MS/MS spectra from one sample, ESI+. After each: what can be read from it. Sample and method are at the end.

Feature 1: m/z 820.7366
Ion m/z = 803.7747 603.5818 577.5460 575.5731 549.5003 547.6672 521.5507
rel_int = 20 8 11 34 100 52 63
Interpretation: Tentative composition C51H98NO6+. Retention 27.0 min.

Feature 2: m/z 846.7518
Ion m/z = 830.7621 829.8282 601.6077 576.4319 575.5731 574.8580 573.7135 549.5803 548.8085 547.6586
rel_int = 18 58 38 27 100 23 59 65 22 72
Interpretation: Tentative composition C53H100NO6+. Retention 27.0 min.

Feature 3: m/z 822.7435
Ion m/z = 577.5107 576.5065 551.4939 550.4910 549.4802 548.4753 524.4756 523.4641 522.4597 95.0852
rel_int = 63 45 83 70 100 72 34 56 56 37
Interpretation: Composition C51H98NO6+; not identified further. The selected precursor is its M+2 isotope peak. Retention 27.0 min.

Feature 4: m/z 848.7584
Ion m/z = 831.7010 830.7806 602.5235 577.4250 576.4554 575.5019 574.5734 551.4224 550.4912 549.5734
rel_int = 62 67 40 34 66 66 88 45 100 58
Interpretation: Tentative composition C53H100NO6+. The selected precursor is its M+2 isotope peak. Retention 27.1 min.

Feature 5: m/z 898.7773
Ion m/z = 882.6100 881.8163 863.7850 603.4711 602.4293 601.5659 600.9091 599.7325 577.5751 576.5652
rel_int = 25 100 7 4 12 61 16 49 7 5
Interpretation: Tentative composition C57H102NO6+. The selected precursor is its M+2 isotope peak. Retention 27.1 min.

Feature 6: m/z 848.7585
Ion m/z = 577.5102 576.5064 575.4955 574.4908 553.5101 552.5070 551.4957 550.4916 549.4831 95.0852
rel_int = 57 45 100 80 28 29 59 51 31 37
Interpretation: Tentative composition C53H100NO6+. The selected precursor is its M+2 isotope peak. Retention 27.2 min.

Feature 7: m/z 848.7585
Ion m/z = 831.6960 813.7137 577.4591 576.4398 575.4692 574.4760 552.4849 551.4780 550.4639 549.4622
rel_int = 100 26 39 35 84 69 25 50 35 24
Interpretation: Tentative composition C53H100NO6+. The selected precursor is its M+2 isotope peak. Retention 27.2 min.

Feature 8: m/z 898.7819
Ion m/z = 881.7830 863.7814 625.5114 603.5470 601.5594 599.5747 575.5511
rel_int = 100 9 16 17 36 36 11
ann = [C57H103NO5+•] - - - - [C41H75O2+] -
Interpretation: Composition C57H104NO6+; not identified further. Class: Glycerolipids. A better scan would help confirm this. Retention 27.2 min.

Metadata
Organism or sample type: Homo sapiens
Sample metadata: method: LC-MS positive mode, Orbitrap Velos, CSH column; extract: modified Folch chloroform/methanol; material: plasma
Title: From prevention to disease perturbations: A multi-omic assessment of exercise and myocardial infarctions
